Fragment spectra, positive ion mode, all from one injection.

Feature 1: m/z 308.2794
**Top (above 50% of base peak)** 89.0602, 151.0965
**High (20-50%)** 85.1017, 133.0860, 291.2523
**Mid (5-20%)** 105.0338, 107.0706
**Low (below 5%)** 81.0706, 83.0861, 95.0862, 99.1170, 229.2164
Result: Tentatively 2-[2-(2-decoxyethoxy)ethoxy]ethanol, CCCCCCCCCCOCCOCCOCCO or a related isomer (C16H34O4, [M+NH4]+). Retention time: 402 s.
Fragment ions: m/z 291.2523 C16H35O4+ loss of NH3 | m/z 151.0965 C6H15O4+ | m/z 107.0706 C4H11O3+ | m/z 85.1017 C6H13+
Candidates for C16H34O4 [M+NH4]+, with the chance of each: 2-[2-(2-decoxyethoxy)ethoxy]ethanol, CCCCCCCCCCOCCOCCOCCO: 0.56 | 2-[2-[2-(8-methylnonoxy)ethoxy]ethoxy]ethanol, CC(C)CCCCCCCOCCOCCOCCO: 0.11 | none of these: 0.33

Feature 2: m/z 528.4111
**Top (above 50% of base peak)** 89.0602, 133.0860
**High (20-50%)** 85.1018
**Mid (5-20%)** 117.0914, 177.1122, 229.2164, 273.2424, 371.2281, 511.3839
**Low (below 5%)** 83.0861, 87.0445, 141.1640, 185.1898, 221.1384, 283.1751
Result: Tentatively CCCCCCCCCCOCCOCCOCCOCCOCCOCCOCCOCCO or a related isomer (C26H54O9, [M+NH4]+). Retention time: 402 s.
Fragment ions: m/z 511.3839 C26H55O9+ loss of NH3 | m/z 371.2281 C16H35O9+ | m/z 273.2424 C16H33O3+ | m/z 229.2164 C14H29O2+ | m/z 177.1122 C8H17O4+ | m/z 141.1640 C10H21+ | m/z 133.0860 C6H13O3+ | m/z 117.0914 C6H13O2+ | m/z 89.0602 C4H9O2+ | m/z 85.1018 C6H13+
Candidates for C26H54O9 [M+NH4]+, with the chance of each: CCCCCCCCCCOCCOCCOCCOCCOCCOCCOCCOCCO: 0.69 | none of these: 0.31

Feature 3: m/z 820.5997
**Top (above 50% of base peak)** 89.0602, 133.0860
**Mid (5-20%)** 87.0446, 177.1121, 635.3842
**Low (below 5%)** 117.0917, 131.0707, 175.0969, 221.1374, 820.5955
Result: Likely formula C40H82O15 ([M+NH4]+, ion C40H86NO15+). This scan alone may not settle the call. Retention time: 402 s.
Fragment ions: m/z 820.5955 C40H86NO15+ precursor | m/z 635.3842 C28H59O15+ | m/z 221.1374 C10H21O5+ | m/z 177.1121 C8H17O4+ | m/z 133.0860 C6H13O3+ | m/z 89.0602 C4H9O2+ | m/z 87.0446 C4H7O2+
Candidates for C40H82O15 [M+NH4]+, with the chance of each: CCCCCCCCCCCCOCCOCCOCCOCCOCCOCCOCCOCCOCCOCCOCCOCCOCCOCCO: 0.44 | none of these: 0.56

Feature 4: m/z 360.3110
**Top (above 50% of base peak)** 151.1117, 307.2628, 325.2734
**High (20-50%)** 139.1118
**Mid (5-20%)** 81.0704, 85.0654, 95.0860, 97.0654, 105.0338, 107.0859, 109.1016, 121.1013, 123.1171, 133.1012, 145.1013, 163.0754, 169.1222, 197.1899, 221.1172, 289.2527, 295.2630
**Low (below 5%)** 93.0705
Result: Likely formula C20H38O4 ([M+NH4]+, ion C20H42NO4+). Retention time: 394 s.
Fragment ions: m/z 325.2734 C20H37O3+ loss of H2O + NH3 | m/z 307.2628 C20H35O2+ loss of 2 H2O + NH3 | m/z 295.2630 C19H35O2+ loss of CH7NO2 | m/z 289.2527 C20H33O+ loss of H9NO3 | m/z 197.1899 C13H25O+ | m/z 169.1222 C10H17O2+ | m/z 151.1117 C10H15O+ | m/z 145.1013 C11H13+ | m/z 139.1118 C9H15O+ | m/z 133.1012 C10H13+ | m/z 123.1171 C9H15+ | m/z 121.1013 C9H13+ | m/z 109.1016 C8H13+ | m/z 107.0859 C8H11+ | m/z 105.0338 C7H5O+ | m/z 97.0654 C6H9O+ | m/z 95.0860 C7H11+ | m/z 93.0705 C7H9+ | m/z 85.0654 C5H9O+ | m/z 81.0704 C6H9+

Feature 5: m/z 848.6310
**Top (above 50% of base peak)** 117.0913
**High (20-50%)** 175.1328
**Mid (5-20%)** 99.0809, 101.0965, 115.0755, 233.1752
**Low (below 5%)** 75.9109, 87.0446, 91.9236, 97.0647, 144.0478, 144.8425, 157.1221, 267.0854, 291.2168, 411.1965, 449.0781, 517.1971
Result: Likely CC(O)COC(C)COC(C)COC(C)COC(C)COC(C)COC(C)COC(C)COC(C)COC(C)COC(C)COC(C)COC(C)COC(C)CO (C42H86O15, [M+NH4]+). Likely class: Organooxygen compounds. Retention time: 399 s.
Fragment ions: m/z 233.1752 C12H25O4+ | m/z 175.1328 C9H19O3+ | m/z 117.0913 C6H13O2+ | m/z 115.0755 C6H11O2+ | m/z 101.0965 C6H13O+ | m/z 99.0809 C6H11O+
Candidates for C42H86O15 [M+NH4]+, with the chance of each: CC(O)COC(C)COC(C)COC(C)COC(C)COC(C)COC(C)COC(C)COC(C)COC(C)COC(C)COC(C)COC(C)COC(C)CO: 0.78 | none of these: 0.22

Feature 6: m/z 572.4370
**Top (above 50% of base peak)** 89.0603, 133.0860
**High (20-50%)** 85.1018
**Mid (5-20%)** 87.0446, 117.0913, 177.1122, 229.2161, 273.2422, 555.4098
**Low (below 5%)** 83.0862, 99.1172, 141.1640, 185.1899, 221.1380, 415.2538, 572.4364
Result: Tentatively CCCCCCCCCCOCCOCCOCCOCCOCCOCCOCCOCCOCCO or a related isomer (C28H58O10, [M+NH4]+). Retention time: 399 s.
Fragment ions: m/z 572.4364 C28H62NO10+ precursor | m/z 555.4098 C28H59O10+ loss of NH3 | m/z 273.2422 C16H33O3+ | m/z 229.2161 C14H29O2+ | m/z 221.1380 C10H21O5+ | m/z 177.1122 C8H17O4+ | m/z 141.1640 C10H21+ | m/z 133.0860 C6H13O3+ | m/z 117.0913 C6H13O2+ | m/z 89.0603 C4H9O2+ | m/z 87.0446 C4H7O2+ | m/z 85.1018 C6H13+
Candidates for C28H58O10 [M+NH4]+, with the chance of each: CCCCCCCCCCOCCOCCOCCOCCOCCOCCOCCOCCOCCO: 0.52 | CC(C)CCCCCCCOCCOCCOCCOCCOCCOCCOCCOCCOCCO: 0.04 | none of these: 0.44

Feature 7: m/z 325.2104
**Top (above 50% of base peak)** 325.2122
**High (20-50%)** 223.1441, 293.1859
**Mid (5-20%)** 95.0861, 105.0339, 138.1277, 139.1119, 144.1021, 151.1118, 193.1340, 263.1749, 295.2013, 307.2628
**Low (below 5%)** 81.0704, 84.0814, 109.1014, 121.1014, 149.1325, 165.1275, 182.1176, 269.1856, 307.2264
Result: Best ion formula, uncertain: C17H29N2O4+. Retention time: 391 s.
Fragment ions: m/z 325.2122 C17H29N2O4+ precursor | m/z 295.2013 C16H27N2O3+ loss of CH2O | m/z 293.1859 C16H25N2O3+ loss of CH4O | m/z 269.1856 C14H25N2O3+ loss of C3H4O | m/z 263.1749 C15H23N2O2+ loss of C2H6O2 | m/z 223.1441 C12H19N2O2+ | m/z 193.1340 C11H17N2O+ | m/z 182.1176 C10H16NO2+ | m/z 165.1275 C11H17O+ | m/z 151.1118 C10H15O+ | m/z 149.1325 C11H17+ | m/z 144.1021 C7H14NO2+ | m/z 139.1119 C9H15O+ | m/z 138.1277 C9H16N+ | m/z 121.1014 C9H13+ | m/z 109.1014 C8H13+ | m/z 105.0339 C7H5O+ | m/z 95.0861 C7H11+ | m/z 84.0814 C5H10N+ | m/z 81.0704 C6H9+

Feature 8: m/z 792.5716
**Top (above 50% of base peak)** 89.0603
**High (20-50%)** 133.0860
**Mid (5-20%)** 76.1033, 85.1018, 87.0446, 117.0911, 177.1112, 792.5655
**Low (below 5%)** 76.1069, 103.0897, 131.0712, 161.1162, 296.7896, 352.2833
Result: Small ions: 133.0860 C6H13O3+, 117.0911 C6H13O2+, 89.0603 C4H9O2+, 87.0446 C4H7O2+, 85.1018 C6H13+. Commonly read as 133.0860 (polyethylene glycol unit), 89.0603 (polyethylene glycol unit), though other structures fit. Retention time: 396 s.

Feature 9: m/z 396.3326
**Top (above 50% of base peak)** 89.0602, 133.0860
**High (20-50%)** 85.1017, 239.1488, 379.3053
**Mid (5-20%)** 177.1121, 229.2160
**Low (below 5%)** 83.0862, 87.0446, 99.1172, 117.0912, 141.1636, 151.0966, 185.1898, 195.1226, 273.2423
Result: Tentatively 2-[2-[2-[2-(2-decoxyethoxy)ethoxy]ethoxy]ethoxy]ethanol, CCCCCCCCCCOCCOCCOCCOCCOCCO or a related isomer (C20H42O6, [M+NH4]+). Retention time: 400 s.
Fragment ions: m/z 379.3053 C20H43O6+ loss of NH3 | m/z 239.1488 C10H23O6+ | m/z 177.1121 C8H17O4+ | m/z 133.0860 C6H13O3+ | m/z 89.0602 C4H9O2+ | m/z 85.1017 C6H13+
Candidates for C20H42O6 [M+NH4]+, with the chance of each: 2-[2-[2-[2-(2-decoxyethoxy)ethoxy]ethoxy]ethoxy]ethanol, CCCCCCCCCCOCCOCCOCCOCCOCCO: 0.51 | CCCCC(C)CCCCOCCOCCOCCOCCOCCO: 0.06 | CCCCCCC(C)CCOCCOCCOCCOCCOCCO: 0.05 | CC(C)CCCCCCCOCCOCCOCCOCCOCCO: 0.04 | CCCCCC(C)CCCOCCOCCOCCOCCOCCO: 0.04 | none of these: 0.30

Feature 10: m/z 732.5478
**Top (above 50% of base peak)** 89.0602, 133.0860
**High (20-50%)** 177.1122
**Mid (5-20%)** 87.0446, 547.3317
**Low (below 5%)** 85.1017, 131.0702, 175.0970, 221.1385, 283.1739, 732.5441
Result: Tentatively CCCCCCCCCCCCOCCOCCOCCOCCOCCOCCOCCOCCOCCOCCOCCOCCO or a related isomer (C36H74O13, [M+NH4]+). Retention time: 403 s.
Fragment ions: m/z 732.5441 C36H78NO13+ precursor | m/z 547.3317 C24H51O13+ | m/z 177.1122 C8H17O4+ | m/z 133.0860 C6H13O3+ | m/z 89.0602 C4H9O2+ | m/z 87.0446 C4H7O2+
Candidates for C36H74O13 [M+NH4]+, with the chance of each: CCCCCCCCCCCCOCCOCCOCCOCCOCCOCCOCCOCCOCCOCCOCCOCCO: 0.53 | none of these: 0.47

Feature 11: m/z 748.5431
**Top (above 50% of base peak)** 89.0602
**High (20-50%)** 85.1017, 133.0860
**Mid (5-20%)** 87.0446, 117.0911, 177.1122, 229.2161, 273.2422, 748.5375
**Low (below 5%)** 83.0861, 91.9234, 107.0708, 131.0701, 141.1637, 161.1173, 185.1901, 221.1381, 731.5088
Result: Tentatively CCCCCCCCCCOCCOCCOCCOCCOCCOCCOCCOCCOCCOCCOCCOCCOCCO or a related isomer (C36H74O14, [M+NH4]+). Likely class: Organooxygen compounds. Retention time: 395 s.
Fragment ions: m/z 748.5375 C36H78NO14+ precursor | m/z 273.2422 C16H33O3+ | m/z 229.2161 C14H29O2+ | m/z 185.1901 C12H25O+ | m/z 177.1122 C8H17O4+ | m/z 133.0860 C6H13O3+ | m/z 117.0911 C6H13O2+ | m/z 89.0602 C4H9O2+ | m/z 87.0446 C4H7O2+ | m/z 85.1017 C6H13+
Candidates for C36H74O14 [M+NH4]+, with the chance of each: CCCCCCCCCCOCCOCCOCCOCCOCCOCCOCCOCCOCCOCCOCCOCCOCCO: 0.58 | none of these: 0.42

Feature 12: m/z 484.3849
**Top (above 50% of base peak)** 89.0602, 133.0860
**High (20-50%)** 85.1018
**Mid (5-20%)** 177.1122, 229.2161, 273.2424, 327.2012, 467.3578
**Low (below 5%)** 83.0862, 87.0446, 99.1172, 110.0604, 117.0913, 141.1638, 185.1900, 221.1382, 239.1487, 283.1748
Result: Tentatively CCCCCCCCCCOCCOCCOCCOCCOCCOCCOCCO or a related isomer (C24H50O8, [M+NH4]+). Likely class: Organooxygen compounds. Retention time: 399 s.
Fragment ions: m/z 467.3578 C24H51O8+ loss of NH3 | m/z 327.2012 C14H31O8+ | m/z 229.2161 C14H29O2+ | m/z 177.1122 C8H17O4+ | m/z 133.0860 C6H13O3+ | m/z 117.0913 C6H13O2+ | m/z 89.0602 C4H9O2+ | m/z 85.1018 C6H13+
Candidates for C24H50O8 [M+NH4]+, with the chance of each: CCCCCCCCCCOCCOCCOCCOCCOCCOCCOCCO: 0.66 | none of these: 0.34

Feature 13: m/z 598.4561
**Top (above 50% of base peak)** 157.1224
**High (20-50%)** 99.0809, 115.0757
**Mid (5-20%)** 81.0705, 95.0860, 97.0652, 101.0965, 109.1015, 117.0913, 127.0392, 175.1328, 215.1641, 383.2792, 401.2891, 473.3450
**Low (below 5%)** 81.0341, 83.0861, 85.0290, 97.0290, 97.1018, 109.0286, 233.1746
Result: Likely formula C30H60O10 ([M+NH4]+, ion C30H64NO10+). Retention time: 398 s.
Fragment ions: m/z 215.1641 C12H23O3+ | m/z 175.1328 C9H19O3+ | m/z 157.1224 C9H17O2+ | m/z 127.0392 C6H7O3+ | m/z 117.0913 C6H13O2+ | m/z 115.0757 C6H11O2+ | m/z 109.1015 C8H13+ | m/z 101.0965 C6H13O+ | m/z 99.0809 C6H11O+ | m/z 97.0652 C6H9O+ | m/z 97.0290 C5H5O2+ | m/z 95.0860 C7H11+ | m/z 85.0290 C4H5O2+ | m/z 83.0861 C6H11+ | m/z 81.0705 C6H9+
Candidates for C30H60O10 [M+NH4]+, with the chance of each: C=CCOCC(C)OCC(C)OCC(C)OCC(C)OCC(C)OCC(C)OCC(C)OCC(C)OCC(C)O (in silico): 0.16 | C=CCOC(C)COC(C)COC(C)COC(C)COC(C)COC(C)COC(C)COC(C)COC(C)CO (in silico): 0.04 | 1,5,9,13,17,21,25,29,33,37-decaoxacyclotetracontane, C1COCCCOCCCOCCCOCCCOCCCOCCCOCCCOCCCOCCCOC1: 0.03 | none of these: 0.77

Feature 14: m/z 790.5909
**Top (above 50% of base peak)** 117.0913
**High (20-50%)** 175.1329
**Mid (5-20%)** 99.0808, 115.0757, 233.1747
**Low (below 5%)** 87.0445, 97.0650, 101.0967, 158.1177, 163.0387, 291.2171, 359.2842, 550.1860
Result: Likely CC(O)COC(C)COC(C)COC(C)COC(C)COC(C)COC(C)COC(C)COC(C)COC(C)COC(C)COC(C)COC(C)CO (C39H80O14, [M+NH4]+). Retention time: 392 s.
Fragment ions: m/z 233.1747 C12H25O4+ | m/z 175.1329 C9H19O3+ | m/z 117.0913 C6H13O2+ | m/z 115.0757 C6H11O2+ | m/z 99.0808 C6H11O+
Candidates for C39H80O14 [M+NH4]+, with the chance of each: CC(O)COC(C)COC(C)COC(C)COC(C)COC(C)COC(C)COC(C)COC(C)COC(C)COC(C)COC(C)COC(C)CO: 0.76 | none of these: 0.24

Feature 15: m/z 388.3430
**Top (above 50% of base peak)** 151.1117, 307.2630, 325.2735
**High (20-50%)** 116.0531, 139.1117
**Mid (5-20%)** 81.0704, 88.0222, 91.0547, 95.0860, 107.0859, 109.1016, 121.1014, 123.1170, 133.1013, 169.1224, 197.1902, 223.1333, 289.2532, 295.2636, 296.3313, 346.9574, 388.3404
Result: Candidate ion formulas, none certain: C22H46NO4+ 0.67. If C22H46NO4+: fragments: 325.2735 C20H37O3+, 307.2630 C20H35O2+, 296.3313 C20H42N+, 295.2636 C19H35O2+, 289.2532 C20H33O+, 197.1902 C13H25O+, 169.1224 C10H17O2+, 151.1117 C10H15O+, 139.1117 C9H15O+, 133.1013 C10H13+, 123.1170 C9H15+, 121.1014 C9H13+, 109.1016 C8H13+, 107.0859 C8H11+, 95.0860 C7H11+, 91.0547 C7H7+, 81.0704 C6H9+. Retention time: 398 s.

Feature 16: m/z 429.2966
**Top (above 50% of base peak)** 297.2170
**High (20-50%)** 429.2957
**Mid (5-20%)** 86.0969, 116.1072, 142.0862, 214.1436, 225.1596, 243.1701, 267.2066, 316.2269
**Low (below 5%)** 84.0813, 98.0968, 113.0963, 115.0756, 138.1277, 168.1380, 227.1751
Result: Likely formula C22H40N2O6 ([M+H]+, ion C22H41N2O6+). Retention time: 404 s.
Fragment ions: m/z 429.2957 C22H41N2O6+ precursor | m/z 316.2269 C20H30NO2+ | m/z 297.2170 C16H29N2O3+ | m/z 267.2066 C15H27N2O2+ | m/z 243.1701 C12H23N2O3+ | m/z 225.1596 C12H21N2O2+ | m/z 214.1436 C11H20NO3+ | m/z 142.0862 C7H12NO2+ | m/z 138.1277 C9H16N+ | m/z 116.1072 C6H14NO+ | m/z 86.0969 C5H12N+

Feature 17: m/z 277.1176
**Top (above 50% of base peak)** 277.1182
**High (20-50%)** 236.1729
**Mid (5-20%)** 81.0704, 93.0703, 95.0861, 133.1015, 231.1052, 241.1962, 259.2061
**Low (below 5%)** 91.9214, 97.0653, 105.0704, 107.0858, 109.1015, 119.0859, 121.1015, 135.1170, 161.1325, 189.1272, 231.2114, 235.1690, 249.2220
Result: Best ion formula, uncertain: C14H17N2O4+. The call may need more than this one scan. Retention time: 399 s.

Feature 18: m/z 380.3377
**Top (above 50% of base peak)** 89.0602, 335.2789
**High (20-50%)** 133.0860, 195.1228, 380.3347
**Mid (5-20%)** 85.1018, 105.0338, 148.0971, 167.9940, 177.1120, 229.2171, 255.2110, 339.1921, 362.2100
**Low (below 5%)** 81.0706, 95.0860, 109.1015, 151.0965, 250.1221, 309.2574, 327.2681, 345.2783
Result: Tentatively 3,6,9,12-Tetraoxatetracosan-1-ol, CCCCCCCCCCCCOCCOCCOCCOCCO or a related isomer (C20H42O5, [M+NH4]+). Likely class: Organooxygen compounds. This scan alone may not settle the call. Retention time: 401 s.
Fragment ions: m/z 380.3347 C20H46NO5+ precursor | m/z 335.2789 C18H39O5+ loss of C2H7N | m/z 195.1228 C8H19O5+ | m/z 85.1018 C6H13+
Candidates for C20H42O5 [M+NH4]+, with the chance of each: 3,6,9,12-Tetraoxatetracosan-1-ol, CCCCCCCCCCCCOCCOCCOCCOCCO: 0.59 | 2-[2-[2-(2-dodecan-2-yloxyethoxy)ethoxy]ethoxy]ethanol, CCCCCCCCCCC(C)OCCOCCOCCOCCO: 0.07 | 2-[2-[2-(2-dodecan-3-yloxyethoxy)ethoxy]ethoxy]ethanol, CCCCCCCCCC(CC)OCCOCCOCCOCCO: 0.05 | none of these: 0.29

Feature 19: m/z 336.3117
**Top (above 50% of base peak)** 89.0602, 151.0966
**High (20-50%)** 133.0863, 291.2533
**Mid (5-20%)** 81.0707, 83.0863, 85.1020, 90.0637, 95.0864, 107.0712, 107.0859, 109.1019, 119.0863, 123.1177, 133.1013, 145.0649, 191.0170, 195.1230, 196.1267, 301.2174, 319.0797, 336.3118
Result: [M+NH4]+ of C18H38O4; probably Triethylene Glycol Monododecyl Ether, CCCCCCCCCCCCOCCOCCOCCO or a near isomer. Retention time: 401 s.
Fragment ions: m/z 336.3118 C18H42NO4+ precursor | m/z 291.2533 C16H35O4+ loss of C2H7N | m/z 151.0966 C6H15O4+ | m/z 133.1013 C10H13+ | m/z 123.1177 C9H15+ | m/z 119.0863 C9H11+ | m/z 109.1019 C8H13+ | m/z 107.0859 C8H11+ | m/z 107.0712 C4H11O3+ | m/z 95.0864 C7H11+ | m/z 85.1020 C6H13+ | m/z 83.0863 C6H11+ | m/z 81.0707 C6H9+
Candidates for C18H38O4 [M+NH4]+, with the chance of each: Triethylene Glycol Monododecyl Ether, CCCCCCCCCCCCOCCOCCOCCO: 0.42 | none of these: 0.58

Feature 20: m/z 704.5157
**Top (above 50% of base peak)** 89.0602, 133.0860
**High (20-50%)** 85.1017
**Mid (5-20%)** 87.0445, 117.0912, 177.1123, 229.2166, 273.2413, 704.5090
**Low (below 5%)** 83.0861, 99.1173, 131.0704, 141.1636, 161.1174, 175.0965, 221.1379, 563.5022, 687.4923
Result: Tentatively CCCCCCCCCCOCCOCCOCCOCCOCCOCCOCCOCCOCCOCCOCCOCCO or a related isomer (C34H70O13, [M+NH4]+). Retention time: 395 s.
Fragment ions: m/z 704.5090 C34H74NO13+ precursor | m/z 273.2413 C16H33O3+ | m/z 229.2166 C14H29O2+ | m/z 177.1123 C8H17O4+ | m/z 133.0860 C6H13O3+ | m/z 131.0704 C6H11O3+ | m/z 117.0912 C6H13O2+ | m/z 99.1173 C7H15+ | m/z 89.0602 C4H9O2+ | m/z 87.0445 C4H7O2+ | m/z 85.1017 C6H13+
Candidates for C34H70O13 [M+NH4]+, with the chance of each: CCCCCCCCCCOCCOCCOCCOCCOCCOCCOCCOCCOCCOCCOCCOCCO: 0.54 | none of these: 0.46

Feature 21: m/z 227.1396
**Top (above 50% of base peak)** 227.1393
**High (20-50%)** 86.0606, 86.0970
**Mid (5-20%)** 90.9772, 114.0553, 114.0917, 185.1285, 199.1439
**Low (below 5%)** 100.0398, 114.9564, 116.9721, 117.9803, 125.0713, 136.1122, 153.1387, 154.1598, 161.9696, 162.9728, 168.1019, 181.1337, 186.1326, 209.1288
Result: Tentatively cyclo(L-Leu-L-4-Hyp), CC(C)CC1NC(=O)C2CC(O)CN2C1=O or a related isomer (C11H18N2O3, [M+H]+). Retention time: 394 s.
Fragment ions: m/z 227.1393 C11H19N2O3+ precursor | m/z 209.1288 C11H17N2O2+ loss of H2O | m/z 199.1439 C10H19N2O2+ loss of CO | m/z 185.1285 C9H17N2O2+ loss of C2H2O | m/z 181.1337 C10H17N2O+ loss of CH2O2 | m/z 168.1019 C9H14NO2+ loss of C2H5NO | m/z 153.1387 C9H17N2+ loss of C2H2O3 | m/z 136.1122 C9H14N+ loss of C2H5NO3 | m/z 125.0713 C6H9N2O+ | m/z 114.0917 C6H12NO+ | m/z 114.0553 C5H8NO2+ | m/z 100.0398 C4H6NO2+ | m/z 86.0970 C5H12N+ | m/z 86.0606 C4H8NO+
Candidates for C11H18N2O3 [M+H]+, with the chance of each: cyclo(L-Leu-L-4-Hyp), CC(C)CC1NC(=O)C2CC(O)CN2C1=O: 0.09 | CCC(C)C1NC(=O)C2CC(O)CN2C1=O: 0.03 | none of these: 0.88

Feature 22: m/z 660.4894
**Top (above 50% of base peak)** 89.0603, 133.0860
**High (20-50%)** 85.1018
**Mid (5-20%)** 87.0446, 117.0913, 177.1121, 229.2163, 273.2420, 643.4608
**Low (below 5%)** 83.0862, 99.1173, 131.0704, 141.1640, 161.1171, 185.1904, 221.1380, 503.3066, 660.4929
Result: Tentatively CCCCCCCCCCOCCOCCOCCOCCOCCOCCOCCOCCOCCOCCOCCO or a related isomer (C32H66O12, [M+NH4]+). Retention time: 397 s.
Fragment ions: m/z 660.4929 C32H70NO12+ precursor | m/z 643.4608 C32H67O12+ loss of NH3 | m/z 273.2420 C16H33O3+ | m/z 229.2163 C14H29O2+ | m/z 177.1121 C8H17O4+ | m/z 133.0860 C6H13O3+ | m/z 117.0913 C6H13O2+ | m/z 89.0603 C4H9O2+ | m/z 87.0446 C4H7O2+ | m/z 85.1018 C6H13+
Candidates for C32H66O12 [M+NH4]+, with the chance of each: CCCCCCCCCCOCCOCCOCCOCCOCCOCCOCCOCCOCCOCCOCCO: 0.59 | none of these: 0.41

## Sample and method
Organisms in the study include: Streptomyces, Micromonospora, Actinomadura, Verrucosispora
Instrument: Q Exactive
Preparation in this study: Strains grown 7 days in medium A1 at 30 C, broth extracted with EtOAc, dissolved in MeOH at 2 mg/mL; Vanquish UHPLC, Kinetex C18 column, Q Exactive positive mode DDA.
Sample metadata: strain: PTE-027; material: bacterial culture crude extract; time: 7 days; extract: ethyl acetate; medium: medium A1; method: Q Exactive, C18, positive mode
Project: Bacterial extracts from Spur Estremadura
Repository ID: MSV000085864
